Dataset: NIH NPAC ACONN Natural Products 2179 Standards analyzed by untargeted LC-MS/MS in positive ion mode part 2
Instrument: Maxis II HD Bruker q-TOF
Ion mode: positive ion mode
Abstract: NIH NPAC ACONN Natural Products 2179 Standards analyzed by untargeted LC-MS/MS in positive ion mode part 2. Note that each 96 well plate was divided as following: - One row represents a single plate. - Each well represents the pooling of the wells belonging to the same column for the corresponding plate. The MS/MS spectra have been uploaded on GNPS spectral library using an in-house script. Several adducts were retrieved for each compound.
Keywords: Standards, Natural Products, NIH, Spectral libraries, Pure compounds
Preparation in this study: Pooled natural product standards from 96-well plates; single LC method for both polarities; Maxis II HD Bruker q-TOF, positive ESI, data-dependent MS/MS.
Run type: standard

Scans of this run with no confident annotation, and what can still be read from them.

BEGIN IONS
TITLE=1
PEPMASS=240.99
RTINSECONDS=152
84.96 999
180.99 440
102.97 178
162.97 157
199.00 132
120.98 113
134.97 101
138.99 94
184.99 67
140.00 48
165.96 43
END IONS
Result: Reads as inorganic or metal-containing ion. This scan alone may not settle the call. Confidence 0.73.

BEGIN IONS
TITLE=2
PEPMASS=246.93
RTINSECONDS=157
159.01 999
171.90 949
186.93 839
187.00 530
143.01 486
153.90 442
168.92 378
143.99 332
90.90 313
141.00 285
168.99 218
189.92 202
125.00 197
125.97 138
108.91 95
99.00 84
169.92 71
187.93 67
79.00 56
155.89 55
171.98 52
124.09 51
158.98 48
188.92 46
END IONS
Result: Reads as inorganic or metal-containing ion. This scan alone may not settle the call. Confidence 0.61.

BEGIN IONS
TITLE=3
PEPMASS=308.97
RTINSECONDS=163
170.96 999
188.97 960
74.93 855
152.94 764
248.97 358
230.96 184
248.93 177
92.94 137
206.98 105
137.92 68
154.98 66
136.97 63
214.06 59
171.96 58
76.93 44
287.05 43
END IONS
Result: Reads as inorganic or metal-containing ion. Confidence 0.80.

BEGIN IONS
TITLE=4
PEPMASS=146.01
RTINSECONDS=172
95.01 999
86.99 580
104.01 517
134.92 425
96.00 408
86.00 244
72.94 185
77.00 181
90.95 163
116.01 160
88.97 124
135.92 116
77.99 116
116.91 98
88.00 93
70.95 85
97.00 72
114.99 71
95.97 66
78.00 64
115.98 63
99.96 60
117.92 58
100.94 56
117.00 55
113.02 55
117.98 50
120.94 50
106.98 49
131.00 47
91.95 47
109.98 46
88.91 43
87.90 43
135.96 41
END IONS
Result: Reads as inorganic or metal-containing ion. This scan alone may not settle the call. Confidence 0.70.

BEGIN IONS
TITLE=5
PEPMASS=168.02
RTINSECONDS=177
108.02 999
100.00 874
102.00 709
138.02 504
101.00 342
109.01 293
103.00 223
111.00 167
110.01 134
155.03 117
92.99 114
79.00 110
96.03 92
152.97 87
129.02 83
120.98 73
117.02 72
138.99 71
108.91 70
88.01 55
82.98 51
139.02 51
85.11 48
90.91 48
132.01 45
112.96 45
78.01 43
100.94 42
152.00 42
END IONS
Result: Reads as magnesium adduct ion (MgC5H8N2OS+). Confidence 0.67.

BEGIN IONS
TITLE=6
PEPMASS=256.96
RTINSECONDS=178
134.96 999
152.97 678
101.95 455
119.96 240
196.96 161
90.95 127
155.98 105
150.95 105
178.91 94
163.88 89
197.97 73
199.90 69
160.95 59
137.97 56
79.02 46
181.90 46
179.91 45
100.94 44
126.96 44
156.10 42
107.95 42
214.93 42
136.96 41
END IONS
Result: Reads as inorganic or metal-containing ion. This scan alone may not settle the call. Confidence 0.76.

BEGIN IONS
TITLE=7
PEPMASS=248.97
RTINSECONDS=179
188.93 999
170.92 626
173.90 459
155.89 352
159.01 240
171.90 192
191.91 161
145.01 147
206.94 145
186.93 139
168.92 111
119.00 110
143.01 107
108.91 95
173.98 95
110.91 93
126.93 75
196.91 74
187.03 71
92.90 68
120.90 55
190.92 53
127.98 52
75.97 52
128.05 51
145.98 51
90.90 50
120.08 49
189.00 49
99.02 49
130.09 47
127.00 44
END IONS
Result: Reads as inorganic or metal-containing ion. This scan alone may not settle the call. Confidence 0.74.

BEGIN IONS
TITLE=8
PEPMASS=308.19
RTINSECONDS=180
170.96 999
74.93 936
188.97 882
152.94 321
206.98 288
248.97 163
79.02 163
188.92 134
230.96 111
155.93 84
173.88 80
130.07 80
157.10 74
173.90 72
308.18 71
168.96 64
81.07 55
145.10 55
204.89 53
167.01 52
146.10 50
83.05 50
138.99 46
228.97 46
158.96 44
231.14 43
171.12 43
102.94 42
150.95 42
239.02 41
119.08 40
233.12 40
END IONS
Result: Tentative composition C17H26NO4+. This scan alone may not settle the call.
